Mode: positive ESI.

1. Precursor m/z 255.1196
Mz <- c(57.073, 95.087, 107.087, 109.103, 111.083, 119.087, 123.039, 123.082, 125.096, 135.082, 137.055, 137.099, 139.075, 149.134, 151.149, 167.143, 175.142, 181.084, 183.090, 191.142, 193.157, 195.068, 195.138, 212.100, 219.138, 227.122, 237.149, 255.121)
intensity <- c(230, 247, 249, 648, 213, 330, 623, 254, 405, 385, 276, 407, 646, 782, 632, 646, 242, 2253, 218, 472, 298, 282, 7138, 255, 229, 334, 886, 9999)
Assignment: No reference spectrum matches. Formula: undetermined. Retention time: 0.4 min.

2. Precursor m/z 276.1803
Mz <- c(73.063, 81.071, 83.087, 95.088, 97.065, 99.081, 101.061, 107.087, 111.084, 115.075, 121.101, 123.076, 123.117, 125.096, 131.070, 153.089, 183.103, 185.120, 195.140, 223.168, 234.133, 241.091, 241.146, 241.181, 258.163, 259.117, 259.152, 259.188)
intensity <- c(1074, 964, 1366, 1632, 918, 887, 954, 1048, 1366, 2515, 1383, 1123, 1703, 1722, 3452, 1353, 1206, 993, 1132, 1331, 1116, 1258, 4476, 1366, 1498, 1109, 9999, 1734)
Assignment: Tentative composition C13H26NO5+. Retention time: 0.5 min.

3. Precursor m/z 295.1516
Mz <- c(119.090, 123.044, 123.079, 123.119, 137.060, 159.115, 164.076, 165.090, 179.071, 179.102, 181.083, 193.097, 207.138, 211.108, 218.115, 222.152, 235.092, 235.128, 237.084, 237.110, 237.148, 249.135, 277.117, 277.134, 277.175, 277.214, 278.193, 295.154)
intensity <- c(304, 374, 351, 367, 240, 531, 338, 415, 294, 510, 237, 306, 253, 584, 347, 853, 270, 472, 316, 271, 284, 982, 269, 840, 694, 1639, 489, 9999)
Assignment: Tentative composition C14H24NaO5+. This ion alone may not settle the call. Retention time: 0.5 min.

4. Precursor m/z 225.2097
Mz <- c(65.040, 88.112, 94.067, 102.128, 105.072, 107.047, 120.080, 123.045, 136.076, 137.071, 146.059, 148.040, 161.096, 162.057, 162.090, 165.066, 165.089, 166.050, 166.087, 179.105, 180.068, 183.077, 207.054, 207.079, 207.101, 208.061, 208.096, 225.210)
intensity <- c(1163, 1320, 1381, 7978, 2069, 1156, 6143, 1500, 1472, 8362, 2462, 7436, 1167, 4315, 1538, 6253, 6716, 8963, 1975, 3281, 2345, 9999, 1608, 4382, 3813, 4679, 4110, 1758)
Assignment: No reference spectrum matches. Formula: undetermined. Small ions: 102.128 C6H16N+. Retention time: 0.3 min.

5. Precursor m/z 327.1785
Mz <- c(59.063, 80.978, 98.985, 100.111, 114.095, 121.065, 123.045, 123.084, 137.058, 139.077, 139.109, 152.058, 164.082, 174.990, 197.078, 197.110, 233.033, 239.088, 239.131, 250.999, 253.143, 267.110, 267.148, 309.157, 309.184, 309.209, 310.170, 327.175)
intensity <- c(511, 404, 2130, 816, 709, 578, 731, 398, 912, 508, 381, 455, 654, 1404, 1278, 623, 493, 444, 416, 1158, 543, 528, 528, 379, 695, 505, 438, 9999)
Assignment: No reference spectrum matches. Formula: undetermined. Small ions: 123.045 C7H7O2+, 100.111 C6H14N+. Retention time: 0.5 min.

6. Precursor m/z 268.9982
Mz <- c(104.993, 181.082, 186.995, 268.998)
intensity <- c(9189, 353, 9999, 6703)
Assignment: Likely salt cluster ion: C6H9O6Na4+. Retention time: 0.4 min.

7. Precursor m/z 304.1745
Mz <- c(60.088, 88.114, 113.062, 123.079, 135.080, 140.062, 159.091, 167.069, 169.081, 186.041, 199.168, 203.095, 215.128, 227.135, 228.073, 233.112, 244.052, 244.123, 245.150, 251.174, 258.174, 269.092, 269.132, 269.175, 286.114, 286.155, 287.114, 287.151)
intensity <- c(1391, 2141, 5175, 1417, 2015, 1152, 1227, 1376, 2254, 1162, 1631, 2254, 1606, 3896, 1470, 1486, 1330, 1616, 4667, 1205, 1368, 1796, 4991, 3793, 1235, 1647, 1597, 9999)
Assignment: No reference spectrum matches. Formula: undetermined. Small ions: 159.091 C10H11N2+. Retention time: 0.3 min.

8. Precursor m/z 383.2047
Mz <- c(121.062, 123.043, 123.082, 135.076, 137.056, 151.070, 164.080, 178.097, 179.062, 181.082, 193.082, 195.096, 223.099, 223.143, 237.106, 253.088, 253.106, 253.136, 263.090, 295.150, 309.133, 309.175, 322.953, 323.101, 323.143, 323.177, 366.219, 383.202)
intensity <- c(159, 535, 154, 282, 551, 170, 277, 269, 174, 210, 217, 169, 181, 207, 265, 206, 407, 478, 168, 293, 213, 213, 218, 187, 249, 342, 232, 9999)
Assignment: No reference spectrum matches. Formula: undetermined. Retention time: 0.5 min.

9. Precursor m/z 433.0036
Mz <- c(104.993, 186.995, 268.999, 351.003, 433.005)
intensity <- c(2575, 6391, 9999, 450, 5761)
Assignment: Likely salt cluster ion: C10H15O10Na6+. Retention time: 0.4 min.

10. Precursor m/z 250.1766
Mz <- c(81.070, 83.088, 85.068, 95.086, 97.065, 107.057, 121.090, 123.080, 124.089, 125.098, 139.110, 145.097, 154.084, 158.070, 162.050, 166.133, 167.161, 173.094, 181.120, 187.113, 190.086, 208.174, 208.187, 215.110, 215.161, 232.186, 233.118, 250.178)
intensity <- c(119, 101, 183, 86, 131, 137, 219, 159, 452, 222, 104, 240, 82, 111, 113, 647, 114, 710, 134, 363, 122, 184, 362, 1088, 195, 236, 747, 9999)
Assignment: Ion formula C13H25NNaO2+; adduct and structure open. This ion alone may not settle the call. Retention time: 0.5 min.

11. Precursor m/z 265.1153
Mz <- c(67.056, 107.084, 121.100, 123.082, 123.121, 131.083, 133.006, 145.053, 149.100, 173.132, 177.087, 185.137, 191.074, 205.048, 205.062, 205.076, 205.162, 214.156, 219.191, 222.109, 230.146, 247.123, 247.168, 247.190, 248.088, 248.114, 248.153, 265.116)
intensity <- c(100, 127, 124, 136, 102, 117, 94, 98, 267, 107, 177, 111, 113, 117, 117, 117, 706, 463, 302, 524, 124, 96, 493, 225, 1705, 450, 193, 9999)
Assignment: Ion formula C11H18N2NaO4+; adduct and structure open. This ion alone may not settle the call. Retention time: 0.5 min.

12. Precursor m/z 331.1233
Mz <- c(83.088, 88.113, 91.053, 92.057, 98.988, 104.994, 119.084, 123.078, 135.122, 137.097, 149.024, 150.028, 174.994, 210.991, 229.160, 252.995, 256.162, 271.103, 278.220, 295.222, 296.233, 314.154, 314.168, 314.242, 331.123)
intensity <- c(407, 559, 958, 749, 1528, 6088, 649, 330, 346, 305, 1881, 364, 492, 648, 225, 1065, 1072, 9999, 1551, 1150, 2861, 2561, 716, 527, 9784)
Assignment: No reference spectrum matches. Formula: undetermined. Precursor loses C2H4O2 to 271.103. Small ions: 88.113 C5H14N+. Retention time: 0.5 min.

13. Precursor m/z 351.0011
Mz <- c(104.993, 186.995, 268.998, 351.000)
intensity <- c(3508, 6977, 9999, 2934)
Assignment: Likely salt cluster ion: C8H12O8Na5+. Retention time: 0.4 min.

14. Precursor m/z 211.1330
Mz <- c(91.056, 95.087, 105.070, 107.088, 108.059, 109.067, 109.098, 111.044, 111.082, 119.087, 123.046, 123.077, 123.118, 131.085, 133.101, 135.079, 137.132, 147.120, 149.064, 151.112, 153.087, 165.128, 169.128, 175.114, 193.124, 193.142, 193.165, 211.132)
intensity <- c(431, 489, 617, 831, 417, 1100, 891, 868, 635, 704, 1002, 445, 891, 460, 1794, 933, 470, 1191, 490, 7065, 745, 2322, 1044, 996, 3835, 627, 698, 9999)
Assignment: Ion formula C12H19O3+; adduct and structure open. A better scan would help confirm this. Retention time: 0.4 min.
Annotated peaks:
95.087 C7H11+
105.070 C8H9+
111.044 C6H7O2+
131.085 C10H11+
133.101 C10H13+
137.132 C10H17+
151.112 C10H15O+
165.128 C11H17O+
193.124 C12H17O2+
211.132 C12H19O3+ precursor
Chance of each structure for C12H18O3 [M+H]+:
22% Jasmonic acid, CCC=CCC1C(=O)CCC1CC(=O)O
4% COC(=O)C1C(C)=CC(=O)CC1C(C)C
74% something else

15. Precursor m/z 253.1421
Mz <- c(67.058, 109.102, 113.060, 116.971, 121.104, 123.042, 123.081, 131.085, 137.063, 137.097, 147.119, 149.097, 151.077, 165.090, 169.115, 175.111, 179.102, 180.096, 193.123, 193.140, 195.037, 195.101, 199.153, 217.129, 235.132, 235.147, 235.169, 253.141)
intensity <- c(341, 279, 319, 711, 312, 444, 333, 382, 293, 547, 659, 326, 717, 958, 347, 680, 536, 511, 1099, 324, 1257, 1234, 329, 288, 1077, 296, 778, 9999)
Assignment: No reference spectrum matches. Formula: undetermined. Precursor loses H2O to 235.132. Small ions: 109.102 C8H13+. Retention time: 0.4 min.

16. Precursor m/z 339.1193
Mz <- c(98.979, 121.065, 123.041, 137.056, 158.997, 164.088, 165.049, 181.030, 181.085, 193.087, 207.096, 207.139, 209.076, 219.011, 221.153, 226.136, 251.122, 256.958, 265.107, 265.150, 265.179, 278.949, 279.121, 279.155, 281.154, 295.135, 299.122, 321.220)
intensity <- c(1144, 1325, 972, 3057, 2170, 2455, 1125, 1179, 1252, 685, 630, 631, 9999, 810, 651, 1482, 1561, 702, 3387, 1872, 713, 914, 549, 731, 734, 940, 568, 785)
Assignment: Tentative composition C18H20NaO5+. A better scan would help confirm this. Retention time: 0.4 min.

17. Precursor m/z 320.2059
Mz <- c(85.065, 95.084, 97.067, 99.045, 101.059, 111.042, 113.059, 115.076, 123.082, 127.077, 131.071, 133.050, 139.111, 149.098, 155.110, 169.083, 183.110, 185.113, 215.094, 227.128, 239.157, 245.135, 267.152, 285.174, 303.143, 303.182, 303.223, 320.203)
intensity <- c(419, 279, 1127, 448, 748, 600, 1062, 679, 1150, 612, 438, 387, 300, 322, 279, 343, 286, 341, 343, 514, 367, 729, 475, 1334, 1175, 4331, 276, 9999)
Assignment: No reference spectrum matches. Formula: undetermined. Small ions: 131.071 C6H11O3+, 123.082 C8H11O+, 115.076 C6H11O2+. Retention time: 0.5 min.

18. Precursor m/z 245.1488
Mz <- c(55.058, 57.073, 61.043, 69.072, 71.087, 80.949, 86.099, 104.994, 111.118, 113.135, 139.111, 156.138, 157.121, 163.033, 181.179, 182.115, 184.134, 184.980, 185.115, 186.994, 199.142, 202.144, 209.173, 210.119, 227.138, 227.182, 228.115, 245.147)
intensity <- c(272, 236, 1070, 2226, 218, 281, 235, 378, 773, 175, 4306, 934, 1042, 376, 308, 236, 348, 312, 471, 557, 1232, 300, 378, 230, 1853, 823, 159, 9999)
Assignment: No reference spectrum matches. Formula: undetermined. Precursor loses H2O to 227.138. Small ions: 111.118 C8H15+, 71.087 C5H11+. Retention time: 0.4 min.

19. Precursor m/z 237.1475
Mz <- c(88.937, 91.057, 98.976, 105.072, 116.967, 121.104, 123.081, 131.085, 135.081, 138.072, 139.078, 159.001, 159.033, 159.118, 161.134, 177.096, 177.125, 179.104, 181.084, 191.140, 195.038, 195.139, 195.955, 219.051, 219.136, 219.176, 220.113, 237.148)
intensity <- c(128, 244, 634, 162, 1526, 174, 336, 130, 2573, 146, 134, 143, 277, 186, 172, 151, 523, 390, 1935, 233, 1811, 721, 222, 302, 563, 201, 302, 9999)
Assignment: Tentative composition C14H21O3+. The call may need more than this one scan. Retention time: 0.4 min.

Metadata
Organism: Mus musculus
Study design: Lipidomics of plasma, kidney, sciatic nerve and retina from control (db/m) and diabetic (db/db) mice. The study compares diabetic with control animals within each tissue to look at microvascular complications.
Health: diabetic
Genotype: db/db
Material: plasma
Enos background: +/+
Dataset: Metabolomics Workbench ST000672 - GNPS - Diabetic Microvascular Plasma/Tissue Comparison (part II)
